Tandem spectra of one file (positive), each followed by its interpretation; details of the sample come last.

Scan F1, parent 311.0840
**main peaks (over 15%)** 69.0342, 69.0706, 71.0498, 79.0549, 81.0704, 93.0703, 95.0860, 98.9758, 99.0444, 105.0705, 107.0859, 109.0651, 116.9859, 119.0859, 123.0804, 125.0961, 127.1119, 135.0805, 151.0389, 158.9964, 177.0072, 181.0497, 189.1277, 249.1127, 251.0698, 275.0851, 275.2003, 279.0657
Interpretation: Low-mass fragments fit 119.0859 C9H11+, 107.0859 C8H11+, 105.0705 C8H9+, 95.0860 C7H11+, 93.0703 C7H9+, 81.0704 C6H9+, 79.0549 C6H7+, 71.0498 C4H7O+, 69.0706 C5H9+, 69.0342 C4H5O+. Retention time: 180 s.

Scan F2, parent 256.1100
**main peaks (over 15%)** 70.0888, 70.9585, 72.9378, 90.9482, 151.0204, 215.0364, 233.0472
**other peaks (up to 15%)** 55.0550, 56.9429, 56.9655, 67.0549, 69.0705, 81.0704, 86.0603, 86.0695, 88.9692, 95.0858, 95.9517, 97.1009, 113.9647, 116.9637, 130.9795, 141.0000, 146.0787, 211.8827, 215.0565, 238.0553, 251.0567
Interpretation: Probably not a sample metabolite as such: iron adduct ion, FeC10H25O2Na+. Confidence 0.64. Retention time: 177 s.

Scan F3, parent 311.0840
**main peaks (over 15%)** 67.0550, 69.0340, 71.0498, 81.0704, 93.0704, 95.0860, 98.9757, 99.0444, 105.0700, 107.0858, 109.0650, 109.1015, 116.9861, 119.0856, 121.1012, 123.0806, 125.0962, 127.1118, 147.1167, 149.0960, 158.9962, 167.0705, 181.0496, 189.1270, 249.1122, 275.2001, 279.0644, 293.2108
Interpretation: Low-mass fragments fit 119.0856 C9H11+, 109.1015 C8H13+, 107.0858 C8H11+, 105.0700 C8H9+, 95.0860 C7H11+, 93.0704 C7H9+, 81.0704 C6H9+, 71.0498 C4H7O+, 69.0340 C4H5O+, 67.0550 C5H7+. Retention time: 181 s.

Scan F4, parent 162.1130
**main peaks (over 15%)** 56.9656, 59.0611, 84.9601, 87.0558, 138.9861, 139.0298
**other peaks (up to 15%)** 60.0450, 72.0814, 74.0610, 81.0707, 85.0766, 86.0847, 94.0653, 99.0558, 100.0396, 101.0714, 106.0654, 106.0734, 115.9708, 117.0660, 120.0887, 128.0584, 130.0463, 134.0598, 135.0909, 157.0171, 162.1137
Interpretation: Ion formula probably C7H16NO3+. A better scan would help confirm this. Much of the strong signal is not assigned to this ion. Retention time: 177 s.

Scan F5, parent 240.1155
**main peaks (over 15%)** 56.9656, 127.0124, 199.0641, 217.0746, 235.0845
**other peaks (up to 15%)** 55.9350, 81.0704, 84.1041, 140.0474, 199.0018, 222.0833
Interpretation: Reads as metal adduct ion. Confidence 0.68. Retention time: 178 s.

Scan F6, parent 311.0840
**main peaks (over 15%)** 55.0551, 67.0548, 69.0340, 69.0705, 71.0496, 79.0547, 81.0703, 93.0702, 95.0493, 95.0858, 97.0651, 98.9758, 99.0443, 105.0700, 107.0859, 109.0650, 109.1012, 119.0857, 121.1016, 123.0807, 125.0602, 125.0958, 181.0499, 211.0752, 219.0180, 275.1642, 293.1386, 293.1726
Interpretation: Low-mass fragments fit 119.0857 C9H11+, 109.1012 C8H13+, 107.0859 C8H11+, 105.0700 C8H9+, 95.0858 C7H11+, 93.0702 C7H9+, 81.0703 C6H9+, 79.0547 C6H7+, 69.0705 C5H9+, 67.0548 C5H7+, 55.0551 C4H7+. Retention time: 178 s.

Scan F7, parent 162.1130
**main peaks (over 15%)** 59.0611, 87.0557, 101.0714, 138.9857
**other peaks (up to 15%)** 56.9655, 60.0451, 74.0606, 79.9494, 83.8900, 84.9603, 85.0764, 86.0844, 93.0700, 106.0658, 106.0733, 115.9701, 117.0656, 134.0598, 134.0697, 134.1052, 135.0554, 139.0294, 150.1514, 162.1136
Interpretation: Ion formula probably C7H16NO3+. A better scan would help confirm this. Much of the strong signal is not assigned to this ion. Retention time: 178 s.

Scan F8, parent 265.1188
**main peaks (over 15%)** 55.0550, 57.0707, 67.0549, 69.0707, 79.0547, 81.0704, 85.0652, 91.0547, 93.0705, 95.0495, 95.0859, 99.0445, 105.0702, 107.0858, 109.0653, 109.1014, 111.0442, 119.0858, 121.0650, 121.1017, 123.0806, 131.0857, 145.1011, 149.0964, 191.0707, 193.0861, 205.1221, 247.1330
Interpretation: Likely Phenylacetylglutamine, NC(=O)CCC(NC(=O)Cc1ccccc1)C(=O)O (C13H16N2O4, [M+H]+). A better scan would help confirm this. Confidence 0.73. Retention time: 179 s.
Candidates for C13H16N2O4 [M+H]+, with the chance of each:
- Phenylacetylglutamine, NC(=O)CCC(NC(=O)Cc1ccccc1)C(=O)O (0.73)
- something else (0.27)
Assigned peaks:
- 193.0861 C11H13O3+
- 191.0707 C11H11O3+
- 149.0964 C10H13O+
- 145.1011 C11H13+
- 131.0857 C10H11+
- 123.0806 C8H11O+
- 121.1017 C9H13+
- 121.0650 C8H9O+ (*C(=O)Cc1ccccc1)
- 119.0858 C9H11+
- 111.0442 C6H7O2+
- 109.1014 C8H13+
- 109.0653 C7H9O+
- 107.0858 C8H11+
- 105.0702 C8H9+
- 99.0445 C5H7O2+
- 95.0859 C7H11+
- 95.0495 C6H7O+
- 93.0705 C7H9+ (*Cc1ccccc1)
- 91.0547 C7H7+ benzyl/tropylium
- 85.0652 C5H9O+
- 81.0704 C6H9+
- 79.0547 C6H7+ (*c1ccccc1)
- 69.0707 C5H9+
- 67.0549 C5H7+
- 57.0707 C4H9+
- 55.0550 C4H7+

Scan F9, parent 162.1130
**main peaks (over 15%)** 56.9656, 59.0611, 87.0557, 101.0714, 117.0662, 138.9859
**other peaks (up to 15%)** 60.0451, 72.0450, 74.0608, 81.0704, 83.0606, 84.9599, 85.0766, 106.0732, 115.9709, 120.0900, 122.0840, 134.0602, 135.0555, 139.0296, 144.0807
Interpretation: Ion formula probably C7H16NO3+. A better scan would help confirm this. Much of the strong signal is not assigned to this ion. Retention time: 179 s.

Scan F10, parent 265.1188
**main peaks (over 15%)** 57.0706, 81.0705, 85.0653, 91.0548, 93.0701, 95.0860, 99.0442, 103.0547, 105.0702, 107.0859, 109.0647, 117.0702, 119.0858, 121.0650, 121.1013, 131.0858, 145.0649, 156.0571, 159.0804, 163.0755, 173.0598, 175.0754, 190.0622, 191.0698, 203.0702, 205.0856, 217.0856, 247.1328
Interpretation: Ion formula probably C13H17N2O4+. Confidence 0.60. Retention time: 180 s.
Assigned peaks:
- 205.0856 C12H13O3+
- 203.0702 C12H11O3+
- 191.0698 C11H11O3+
- 190.0622 C11H10O3+•
- 175.0754 C11H11O2+
- 173.0598 C11H9O2+
- 163.0755 C10H11O2+
- 159.0804 C11H11O+
- 156.0571 C11H8O+•
- 145.0649 C10H9O+
- 131.0858 C10H11+
- 121.1013 C9H13+
- 121.0650 C8H9O+
- 119.0858 C9H11+
- 117.0702 C9H9+
- 109.0647 C7H9O+
- 107.0859 C8H11+
- 105.0702 C8H9+
- 103.0547 C8H7+
- 99.0442 C5H7O2+
- 95.0860 C7H11+
- 93.0701 C7H9+
- 91.0548 C7H7+
- 85.0653 C5H9O+
- 81.0705 C6H9+
- 57.0706 C4H9+

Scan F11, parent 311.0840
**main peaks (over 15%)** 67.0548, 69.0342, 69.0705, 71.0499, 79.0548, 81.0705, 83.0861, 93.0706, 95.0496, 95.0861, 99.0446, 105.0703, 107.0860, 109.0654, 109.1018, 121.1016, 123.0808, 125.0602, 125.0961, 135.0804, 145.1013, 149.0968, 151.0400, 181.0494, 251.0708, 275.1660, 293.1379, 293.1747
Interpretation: Low-mass fragments fit 145.1013 C11H13+, 109.1018 C8H13+, 109.0654 C7H9O+, 107.0860 C8H11+, 105.0703 C8H9+, 99.0446 C5H7O2+, 95.0861 C7H11+, 93.0706 C7H9+, 83.0861 C6H11+, 81.0705 C6H9+, 79.0548 C6H7+, 71.0499 C4H7O+, 69.0705 C5H9+, 69.0342 C4H5O+, 67.0548 C5H7+. Retention time: 177 s.

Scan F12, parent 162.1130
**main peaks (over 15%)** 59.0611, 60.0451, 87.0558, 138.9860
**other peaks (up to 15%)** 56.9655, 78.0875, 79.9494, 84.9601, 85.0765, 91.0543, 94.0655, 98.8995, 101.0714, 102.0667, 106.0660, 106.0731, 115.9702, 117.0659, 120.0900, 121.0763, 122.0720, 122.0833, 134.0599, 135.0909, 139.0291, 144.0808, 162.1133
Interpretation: Ion formula probably C7H16NO3+. A better scan would help confirm this. Much of the strong signal is not assigned to this ion. Retention time: 178 s.

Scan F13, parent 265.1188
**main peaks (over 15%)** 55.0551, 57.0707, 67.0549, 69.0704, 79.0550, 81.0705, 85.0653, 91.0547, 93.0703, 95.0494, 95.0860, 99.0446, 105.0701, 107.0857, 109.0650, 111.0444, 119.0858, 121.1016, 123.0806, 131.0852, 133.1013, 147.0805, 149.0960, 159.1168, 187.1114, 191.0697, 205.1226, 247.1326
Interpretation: Likely Phenylacetylglutamine, NC(=O)CCC(NC(=O)Cc1ccccc1)C(=O)O (C13H16N2O4, [M+H]+). Likely class: Carboxylic acids and derivatives. A better scan would help confirm this. Confidence 0.73. Retention time: 179 s.
Candidates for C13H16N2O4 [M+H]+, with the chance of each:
- Phenylacetylglutamine, NC(=O)CCC(NC(=O)Cc1ccccc1)C(=O)O (0.73)
- something else (0.27)
Assigned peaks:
- 191.0697 C11H11O3+
- 159.1168 C12H15+
- 149.0960 C10H13O+
- 147.0805 C10H11O+
- 133.1013 C10H13+
- 131.0852 C10H11+
- 123.0806 C8H11O+
- 121.1016 C9H13+
- 119.0858 C9H11+
- 111.0444 C6H7O2+
- 109.0650 C7H9O+
- 107.0857 C8H11+
- 105.0701 C8H9+
- 99.0446 C5H7O2+
- 95.0860 C7H11+
- 95.0494 C6H7O+
- 93.0703 C7H9+ (*Cc1ccccc1)
- 91.0547 C7H7+ benzyl/tropylium
- 85.0653 C5H9O+
- 81.0705 C6H9+
- 79.0550 C6H7+ (*c1ccccc1)
- 69.0704 C5H9+
- 67.0549 C5H7+
- 57.0707 C4H9+
- 55.0551 C4H7+

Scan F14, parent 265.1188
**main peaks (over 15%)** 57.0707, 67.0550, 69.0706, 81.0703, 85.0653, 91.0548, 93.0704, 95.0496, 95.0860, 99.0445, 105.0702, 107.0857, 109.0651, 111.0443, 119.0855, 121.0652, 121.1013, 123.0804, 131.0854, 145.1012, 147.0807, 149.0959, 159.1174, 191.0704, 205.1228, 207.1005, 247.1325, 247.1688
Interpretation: Likely Phenylacetylglutamine, NC(=O)CCC(NC(=O)Cc1ccccc1)C(=O)O (C13H16N2O4, [M+H]+). Likely class: Carboxylic acids and derivatives. A better scan would help confirm this. Confidence 0.73. Retention time: 178 s.
Candidates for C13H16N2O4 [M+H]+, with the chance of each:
- Phenylacetylglutamine, NC(=O)CCC(NC(=O)Cc1ccccc1)C(=O)O (0.73)
- something else (0.27)
Assigned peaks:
- 207.1005 C12H15O3+
- 191.0704 C11H11O3+
- 159.1174 C12H15+
- 149.0959 C10H13O+
- 147.0807 C10H11O+
- 145.1012 C11H13+
- 131.0854 C10H11+
- 123.0804 C8H11O+
- 121.1013 C9H13+
- 121.0652 C8H9O+ (*C(=O)Cc1ccccc1)
- 119.0855 C9H11+
- 111.0443 C6H7O2+
- 109.0651 C7H9O+
- 107.0857 C8H11+
- 105.0702 C8H9+
- 99.0445 C5H7O2+
- 95.0860 C7H11+
- 95.0496 C6H7O+
- 93.0704 C7H9+ (*Cc1ccccc1)
- 91.0548 C7H7+ benzyl/tropylium
- 85.0653 C5H9O+
- 81.0703 C6H9+
- 69.0706 C5H9+
- 67.0550 C5H7+
- 57.0707 C4H9+

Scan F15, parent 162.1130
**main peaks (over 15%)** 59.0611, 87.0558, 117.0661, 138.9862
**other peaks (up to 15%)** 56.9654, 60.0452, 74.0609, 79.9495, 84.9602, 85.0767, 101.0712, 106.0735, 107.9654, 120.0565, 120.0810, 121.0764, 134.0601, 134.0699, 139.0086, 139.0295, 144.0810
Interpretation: Ion formula C7H16NO3+; adduct and structure open. A better scan would help confirm this. Much of the strong signal is not assigned to this ion. Retention time: 180 s.

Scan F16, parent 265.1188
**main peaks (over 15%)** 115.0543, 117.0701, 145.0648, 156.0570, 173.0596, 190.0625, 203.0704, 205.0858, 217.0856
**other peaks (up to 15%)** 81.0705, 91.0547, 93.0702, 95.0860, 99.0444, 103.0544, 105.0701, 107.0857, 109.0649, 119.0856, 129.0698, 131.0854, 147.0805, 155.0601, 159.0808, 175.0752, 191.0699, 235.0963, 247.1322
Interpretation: Likely formula C13H16N2O4 ([M+H]+, ion C13H17N2O4+). Confidence 0.75. Retention time: 181 s.
Assigned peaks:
- 205.0858 C12H13O3+
- 203.0704 C12H11O3+
- 191.0699 C11H11O3+
- 190.0625 C11H10O3+•
- 175.0752 C11H11O2+
- 173.0596 C11H9O2+
- 159.0808 C11H11O+
- 156.0570 C11H8O+•
- 155.0601 C10H7N2+
- 147.0805 C10H11O+
- 145.0648 C10H9O+
- 131.0854 C10H11+
- 129.0698 C10H9+
- 119.0856 C9H11+
- 117.0701 C9H9+
- 115.0543 C9H7+
- 109.0649 C7H9O+
- 107.0857 C8H11+
- 105.0701 C8H9+
- 103.0544 C8H7+
- 99.0444 C5H7O2+
- 95.0860 C7H11+
- 93.0702 C7H9+
- 91.0547 C7H7+
- 81.0705 C6H9+

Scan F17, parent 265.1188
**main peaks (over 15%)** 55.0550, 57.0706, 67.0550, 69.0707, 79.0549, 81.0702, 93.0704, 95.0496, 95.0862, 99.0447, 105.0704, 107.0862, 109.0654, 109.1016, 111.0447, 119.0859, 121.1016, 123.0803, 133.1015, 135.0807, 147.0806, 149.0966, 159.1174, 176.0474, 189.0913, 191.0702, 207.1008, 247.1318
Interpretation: Likely Phenylacetylglutamine, NC(=O)CCC(NC(=O)Cc1ccccc1)C(=O)O (C13H16N2O4, [M+H]+). Likely class: Carboxylic acids and derivatives. A better scan would help confirm this. Confidence 0.73. Retention time: 177 s.
Candidates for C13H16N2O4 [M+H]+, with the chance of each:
- Phenylacetylglutamine, NC(=O)CCC(NC(=O)Cc1ccccc1)C(=O)O (0.73)
- something else (0.27)
Assigned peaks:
- 207.1008 C12H15O3+
- 191.0702 C11H11O3+
- 189.0913 C12H13O2+
- 176.0474 C10H8O3+•
- 159.1174 C12H15+
- 149.0966 C10H13O+
- 147.0806 C10H11O+
- 135.0807 C9H11O+
- 133.1015 C10H13+
- 123.0803 C8H11O+
- 121.1016 C9H13+
- 119.0859 C9H11+
- 111.0447 C6H7O2+
- 109.1016 C8H13+
- 109.0654 C7H9O+
- 107.0862 C8H11+
- 105.0704 C8H9+
- 99.0447 C5H7O2+
- 95.0862 C7H11+
- 95.0496 C6H7O+
- 93.0704 C7H9+ (*Cc1ccccc1)
- 81.0702 C6H9+
- 79.0549 C6H7+ (*c1ccccc1)
- 69.0707 C5H9+
- 67.0550 C5H7+
- 57.0706 C4H9+
- 55.0550 C4H7+

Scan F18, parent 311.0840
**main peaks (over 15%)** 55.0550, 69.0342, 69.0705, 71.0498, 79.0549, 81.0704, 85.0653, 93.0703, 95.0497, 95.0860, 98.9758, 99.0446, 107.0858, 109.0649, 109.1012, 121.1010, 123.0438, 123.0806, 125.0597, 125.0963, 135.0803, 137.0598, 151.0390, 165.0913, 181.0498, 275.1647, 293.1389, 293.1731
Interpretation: Low-mass fragments fit 109.1012 C8H13+, 107.0858 C8H11+, 99.0446 C5H7O2+, 95.0860 C7H11+, 93.0703 C7H9+, 81.0704 C6H9+, 79.0549 C6H7+, 71.0498 C4H7O+, 69.0705 C5H9+, 69.0342 C4H5O+, 55.0550 C4H7+. Retention time: 178 s.

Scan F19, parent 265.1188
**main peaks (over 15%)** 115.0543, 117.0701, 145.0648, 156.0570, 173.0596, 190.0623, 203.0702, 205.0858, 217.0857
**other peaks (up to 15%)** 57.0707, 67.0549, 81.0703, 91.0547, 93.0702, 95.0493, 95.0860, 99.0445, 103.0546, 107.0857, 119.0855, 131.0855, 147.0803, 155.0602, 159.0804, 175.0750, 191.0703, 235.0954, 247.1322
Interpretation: Likely formula C13H16N2O4 ([M+H]+, ion C13H17N2O4+). Confidence 0.75. Retention time: 181 s.
Assigned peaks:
- 205.0858 C12H13O3+
- 203.0702 C12H11O3+
- 191.0703 C11H11O3+
- 190.0623 C11H10O3+•
- 175.0750 C11H11O2+
- 173.0596 C11H9O2+
- 159.0804 C11H11O+
- 156.0570 C11H8O+•
- 155.0602 C10H7N2+
- 147.0803 C10H11O+
- 145.0648 C10H9O+
- 131.0855 C10H11+
- 119.0855 C9H11+
- 117.0701 C9H9+
- 115.0543 C9H7+
- 107.0857 C8H11+
- 103.0546 C8H7+
- 99.0445 C5H7O2+
- 95.0860 C7H11+
- 95.0493 C6H7O+
- 93.0702 C7H9+
- 91.0547 C7H7+
- 81.0703 C6H9+
- 67.0549 C5H7+
- 57.0707 C4H9+

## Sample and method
Acquired on: Q Exactive Plus
Preparation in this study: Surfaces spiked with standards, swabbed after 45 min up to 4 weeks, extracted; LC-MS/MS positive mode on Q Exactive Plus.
Sample: run type: pooled QC
Project: Swabbing Project Massive Documents data
